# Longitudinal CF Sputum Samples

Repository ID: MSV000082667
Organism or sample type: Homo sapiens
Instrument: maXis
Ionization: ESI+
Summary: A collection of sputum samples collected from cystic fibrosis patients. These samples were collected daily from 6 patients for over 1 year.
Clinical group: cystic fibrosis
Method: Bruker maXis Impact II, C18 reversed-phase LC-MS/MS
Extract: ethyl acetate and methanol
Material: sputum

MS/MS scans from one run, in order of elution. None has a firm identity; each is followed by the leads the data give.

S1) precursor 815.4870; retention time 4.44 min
• 200.1387/647 C9H18N3O2+
• 228.1331/1000 C10H18N3O3+
• 229.1364/224
• 231.0958/269 C9H15N2O5+
• 245.1863/228 C15H23N3+•
• 326.1707/255 C16H20N7O+
• 341.2177/751 C17H25N8+
• 342.2160/148 C20H28N3O2+
• 344.1828/347 C20H26NO4+
• 424.2553/336 C25H34N3O3+
• 442.2647/243
• 457.2635/210 C21H37N4O7+
• 475.2804/188 C15H39N8O9+
• 553.2972/779 C29H45O10+
• 554.3011/167
• 571.3081/593 C29H47O11+
• 684.3914/346
• 685.3907/151
Annotation: Ion formula probably C37H67N8O12+.

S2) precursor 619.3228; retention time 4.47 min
• 84.0804/217 C5H10N+
• 86.0944/560
• 120.0789/605 C8H10N+
• 159.0913/253 C10H11N2+
• 166.0817/226 C4H12N3O4+
• 175.1191/279
• 205.0976/206
• 207.1114/601 C11H15N2O2+
• 215.1400/249 C13H17N3+•
• 227.1768/340 C17H23+
• 302.1523/1000 C21H20NO+
• 303.1579/328
• 318.1723/197
• 364.1907/205 C26H24N2+•
• 365.1790/209 C17H25N4O5+
• 477.9841/270
• 540.0226/308
• 562.3499/222
Annotation: Ion formula probably C33H43N6O6+.

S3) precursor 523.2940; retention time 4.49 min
• 86.0920/95
• 104.0514/100 C4H10NS+
• 120.0766/122 C3H10N3O2+
• 166.0852/245 C9H12NO2+
• 172.1155/184
• 187.1073/66 C8H15N2O3+
• 217.1357/1000 C10H21N2OS+
• 218.1413/256
• 219.1458/85
• 225.1710/98
• 231.1086/82
• 245.1302/233
• 247.1058/70 C13H15N2O3+
• 263.1382/72 C14H19N2O3+
• 279.1730/269 C20H23O+
• 280.1674/125
• 284.1311/65
• 463.2099/72
Annotation: Ion formula probably C26H43N4O5S+.

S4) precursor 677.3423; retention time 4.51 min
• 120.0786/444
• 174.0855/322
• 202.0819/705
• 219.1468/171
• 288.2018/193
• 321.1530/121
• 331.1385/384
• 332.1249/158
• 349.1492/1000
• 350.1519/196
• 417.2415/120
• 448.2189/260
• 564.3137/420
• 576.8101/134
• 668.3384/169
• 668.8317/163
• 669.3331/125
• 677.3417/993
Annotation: Small ions: 174.0855 C6H12N3O3+.

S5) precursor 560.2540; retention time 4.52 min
• 132.0784/87
• 144.0793/143 C10H10N+
• 158.0790/68
• 159.0895/1000 C10H11N2+
• 160.0952/77
• 167.0794/153 C8H11N2O2+
• 173.1259/92
• 187.0827/110
• 240.1369/65
• 259.1443/74
• 267.1082/76
• 273.1565/78
• 284.1519/89 C12H22N5OS+
• 296.1470/68 C15H22NO5+
• 301.1504/120
• 383.2221/84
• 429.1562/93 C21H25N4O4S+
• 521.2964/88
Annotation: Ion formula probably C27H38N5O6S+. A better scan would help confirm this.

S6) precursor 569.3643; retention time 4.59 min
• 86.0965/112 C5H12N+
• 120.0798/80 C8H10N+
• 159.0881/70
• 183.1144/78
• 201.1212/123 C9H17N2O3+
• 227.1766/133
• 229.1177/491 C11H13N6+
• 229.1536/1000 C11H21N2O3+
• 242.1492/173
• 261.1581/108 C15H21N2O2+
• 328.2266/135
• 342.2077/195
• 343.2053/89 C14H27N6O4+
• 440.3159/112
• 456.3171/65
• 457.3142/64
• 470.2617/116
• 555.3838/82
Annotation: Ion formula probably C27H49N6O7+.

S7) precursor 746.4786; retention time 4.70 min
• 120.0770/104
• 157.1321/118 C8H17N2O+
• 184.0717/135
• 185.1259/166
• 186.1273/91 C13H16N+
• 227.1713/105
• 237.1253/100 C17H17O+
• 284.1966/1000
• 285.2004/110
• 369.2527/139
• 369.2816/173 C17H35N7O2+•
• 397.2826/612 C25H37N2O2+
• 398.2883/151
• 468.3181/178 C28H42N3O3+
• 510.3583/204 C21H48N7O7+
• 581.4003/213
• 742.9700/100
• 743.1456/87
Annotation: [M+H]+ of C38H63N7O8; a weak lead is CCC(C)C(NC(=O)C(CC(C)C)NC(=O)C(NC(=O)C(CC(C)C)NC(=O)C(C)N)C(C)C)C(=O)NC(C)C(=O)NC(Cc1ccccc1)C(=O)O or something close to it.
Ranked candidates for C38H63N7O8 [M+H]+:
  CCC(C)C(NC(=O)C(CC(C)C)NC(=O)C(NC(=O)C(CC(C)C)NC(=O)C(C)N)C(C)C)C(=O)NC(C)C(=O)NC(Cc1ccccc1)C(=O)O: 17%
  not listed: 83%

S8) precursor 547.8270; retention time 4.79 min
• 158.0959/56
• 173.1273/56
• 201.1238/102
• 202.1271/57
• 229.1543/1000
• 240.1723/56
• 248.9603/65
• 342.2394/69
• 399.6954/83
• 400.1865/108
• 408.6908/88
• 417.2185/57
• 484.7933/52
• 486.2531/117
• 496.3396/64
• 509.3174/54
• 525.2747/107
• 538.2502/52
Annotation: Small ions: 173.1273 C8H17N2O2+, 158.0959 C11H12N+.

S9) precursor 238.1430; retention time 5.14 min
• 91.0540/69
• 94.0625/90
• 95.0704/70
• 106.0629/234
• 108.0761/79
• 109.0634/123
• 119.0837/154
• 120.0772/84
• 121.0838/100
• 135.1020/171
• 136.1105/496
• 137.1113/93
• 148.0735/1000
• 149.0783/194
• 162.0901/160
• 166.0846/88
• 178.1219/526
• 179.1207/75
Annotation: Precursor loses C2H4O2 to 178.1219. Small ions: 136.1105 C9H14N+, 91.0540 C7H7+.

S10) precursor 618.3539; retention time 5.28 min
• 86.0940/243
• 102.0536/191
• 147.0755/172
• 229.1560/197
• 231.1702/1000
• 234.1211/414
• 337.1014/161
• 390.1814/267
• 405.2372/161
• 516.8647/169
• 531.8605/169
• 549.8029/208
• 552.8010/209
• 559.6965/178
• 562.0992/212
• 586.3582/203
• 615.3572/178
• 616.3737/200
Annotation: Small ions: 147.0755 C5H11N2O3+, 102.0536 C4H8NO2+.

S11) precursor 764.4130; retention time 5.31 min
• 136.0769/117
• 141.1029/217
• 159.0901/375 C10H11N2+
• 184.0721/105
• 272.1778/586
• 273.1796/120
• 300.1688/1000 C17H22N3O2+
• 301.1689/103 C21H21N2+
• 302.1783/130
• 324.1654/117
• 357.1898/164 C19H25N4O3+
• 461.2232/94
• 486.2491/455
• 487.2505/183
• 488.2575/108 C23H34N7O5+
• 578.5295/114
• 599.3327/210
• 764.4055/133 precursor
Annotation: C43H54N7O6+; most likely C43H53N7O6 as [M+H]+. No structure assigned. Class: Polypeptides. A better scan would help confirm this.

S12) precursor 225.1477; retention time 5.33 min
• 105.0678/191
• 109.0608/189
• 115.0521/136
• 119.0838/113 C9H11+
• 121.0607/99
• 121.1005/217 C9H13+
• 131.0841/116 C10H11+ (C3H10O3 lost)
• 139.0350/219
• 149.0578/106
• 149.0940/360
• 167.0666/229
• 177.0891/555 C11H13O2+ (C2H8O lost)
• 178.0954/154
• 195.1009/1000 C11H15O3+ (C2H6 lost)
• 196.1078/131 C11H16O3+•
• 210.1248/297
• 211.1278/145
• 225.1474/841 precursor
Annotation: Ion formula probably C13H21O3+.

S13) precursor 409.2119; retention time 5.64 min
• 164.1051/60 C10H14NO+
• 165.1088/31
• 172.0379/729 C10H6NO2+
• 173.0406/83
• 190.0488/1000 C10H8NO3+
• 191.0513/96
• 335.1404/134
• 336.1407/59
• 353.1565/103
Annotation: Ion formula probably C24H29N2O4+. A better scan would help confirm this.

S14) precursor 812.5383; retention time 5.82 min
• 115.0838/108
• 179.9709/107
• 184.0717/1000
• 187.0642/109
• 190.0460/97 C3H13NO6P+
• 207.9988/436 C5H7NO6P+
• 219.1170/96
• 329.0658/123
• 439.7278/102
• 442.7300/96
• 469.1779/98
• 518.7689/113
• 605.5554/142
• 606.5521/148
• 627.5342/173
• 629.5471/291 C41H73O4+
• 630.7916/106
• 764.4286/120
Annotation: C44H79NO10P+; most likely C44H78NO10P as [M+H]+. No structure assigned. Class: Glycerophospholipids. A better scan would help confirm this.

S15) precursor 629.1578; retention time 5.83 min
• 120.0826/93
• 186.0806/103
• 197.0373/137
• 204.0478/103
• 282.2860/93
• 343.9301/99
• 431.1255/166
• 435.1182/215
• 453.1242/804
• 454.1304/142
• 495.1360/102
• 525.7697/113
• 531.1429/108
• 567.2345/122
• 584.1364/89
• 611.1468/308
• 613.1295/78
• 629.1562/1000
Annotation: Precursor loses C6H8O6 to 453.1242.
